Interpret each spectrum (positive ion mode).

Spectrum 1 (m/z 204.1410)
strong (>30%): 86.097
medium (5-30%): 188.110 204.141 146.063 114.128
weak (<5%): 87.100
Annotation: Tentative composition C10H22NOS+.

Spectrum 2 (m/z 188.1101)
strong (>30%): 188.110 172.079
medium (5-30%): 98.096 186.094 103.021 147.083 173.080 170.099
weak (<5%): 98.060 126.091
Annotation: C9H18NOS+; most likely C9H17NOS as [M+H]+. No structure assigned.
Candidates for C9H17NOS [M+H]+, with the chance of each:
Molinate, CCSC(=O)N1CCCCCC1 0.12
none of these 0.88

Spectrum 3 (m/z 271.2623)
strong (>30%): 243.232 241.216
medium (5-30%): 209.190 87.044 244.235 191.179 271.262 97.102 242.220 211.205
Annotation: Precursor loses C2H4 to 243.232. C17H35O2+; most likely C17H34O2 as [M+H]+. No structure assigned. Likely class: Fatty Acyls.
Candidates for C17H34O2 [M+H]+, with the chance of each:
Ethyl pentadecanoate, CCCCCCCCCCCCCCC(=O)OCC 0.39
none of these 0.61
